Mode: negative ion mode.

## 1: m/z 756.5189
277.218/219 <C18H29O2->
279.233/1113 <C18H31O2->
281.249/2798 <C18H33O2->
295.228/1067 <C18H31O3->
297.244/1403 <C18H33O3->
756.521/10000 <precursor>
ID: Ion C41H75NO9P-, likely [M-H]- of C41H76NO9P; structure open.

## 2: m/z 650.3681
78.959/1788 <O3P->
152.996/2947 <C3H6O5P->
171.103/2394 <C9H15O3->
255.233/6230 <C16H31O2->
307.095/752 <C12H20O7P->
391.226/2354 <C19H36O6P->
409.236/850 <C19H38O7P->
563.336/5679 <C28H52O9P- (loss of C3H5NO2)>
650.368/10000 <precursor>
ID: Probably PS 25:1;O, C31H58NO11P, as [M-H]-.

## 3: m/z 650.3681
78.959/2057 <O3P->
152.996/3201 <C3H6O5P->
171.103/2499 <C9H15O3->
255.233/6396 <C16H31O2->
307.095/804 <C12H20O7P->
391.226/2507 <C19H36O6P->
409.236/1104 <C19H38O7P->
563.336/5020 <C28H52O9P- (loss of C3H5NO2)>
650.368/10000 <precursor>
ID: Probably PS 25:1;O, C31H58NO11P, as [M-H]-.

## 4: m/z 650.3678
78.959/2216 <O3P->
152.996/3164 <C3H6O5P->
171.103/2656 <C9H15O3->
255.233/6997 <C16H31O2->
307.095/893 <C12H20O7P->
391.226/2471 <C19H36O6P->
409.236/1046 <C19H38O7P->
563.336/5889 <C28H52O9P- (loss of C3H5NO2)>
650.368/10000 <precursor>
ID: Probably PS 25:1;O, C31H58NO11P, as [M-H]-.

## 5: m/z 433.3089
78.959/363
152.996/1555 <C4H6ClO4->
351.326/339
397.332/10000 <C24H45O4- (loss of HCl)>
433.307/2456 <precursor>
ID: Best ion formula, uncertain: C24H46ClO4-.

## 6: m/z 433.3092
152.996/1213 <C4H6ClO4->
351.327/350
397.333/10000 <C24H45O4- (loss of HCl)>
433.308/2406 <precursor>
ID: Best ion formula, uncertain: C24H46ClO4-.

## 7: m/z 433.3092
78.959/486 <CClO2->
152.996/2019 <C4H6ClO4->
351.327/391
397.332/10000 <C24H45O4- (loss of HCl)>
433.307/2432 <precursor>
ID: Best ion formula, uncertain: C24H46ClO4-.

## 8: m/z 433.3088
78.959/1447 <CClO2->
152.996/1823 <C4H6ClO4->
397.332/10000 <C24H45O4- (loss of HCl)>
ID: Best ion formula, uncertain: C24H46ClO4-.

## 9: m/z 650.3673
99.926/595
115.921/2817
116.928/2671
134.895/634
144.923/576
299.259/10000 <C18H35O3->
300.262/2048
355.322/739 <C22H43O3->
473.282/2286 <C28H42O4P->
474.286/705
ID: Probably PS 25:1;O, C31H58NO11P, as [M-H]-. This scan alone may not settle the call.

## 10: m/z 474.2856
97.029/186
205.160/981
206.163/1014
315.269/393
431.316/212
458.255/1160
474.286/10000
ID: The ion is C28H42O4P-. What was isolated is the M+1 isotope of that ion.

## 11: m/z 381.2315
79.957/1470
96.960/10000 <HO4S->
122.976/545 <C2H3O4S->
381.232/7808 <precursor>
ID: [M-H]- of C18H38O6S; a weak lead is 2-(2-tetradecoxyethoxy)ethyl hydrogen sulfate, CCCCCCCCCCCCCCOCCOCCOS(=O)(=O)O or something close to it. Class: Organic sulfuric acids and derivatives.
Candidates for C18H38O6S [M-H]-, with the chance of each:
- 2-(2-tetradecoxyethoxy)ethyl hydrogen sulfate, CCCCCCCCCCCCCCOCCOCCOS(=O)(=O)O (0.60)
- other (0.40)

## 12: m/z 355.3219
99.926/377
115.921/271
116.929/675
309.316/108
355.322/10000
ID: Best ion formula, uncertain: C22H43O3-.

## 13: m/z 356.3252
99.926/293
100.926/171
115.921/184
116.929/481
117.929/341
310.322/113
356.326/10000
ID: Best ion formula, uncertain: C22H43O3-. What was isolated is the M+1 isotope of that ion.

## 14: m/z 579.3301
78.959/10000 <O3P->
125.097/845 <C8H13O->
152.996/1194 <C3H6O5P->
255.233/1409 <C16H31O2->
579.331/1874 <precursor>
ID: Probably PA 25:1;O2, C28H53O10P, as [M-H]-.

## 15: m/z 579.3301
78.959/10000 <O3P->
125.097/826 <C8H13O->
152.996/1227 <C3H6O5P->
187.098/302
255.233/1383 <C16H31O2->
579.331/1912 <precursor>
ID: Probably PA 25:1;O2, C28H53O10P, as [M-H]-.
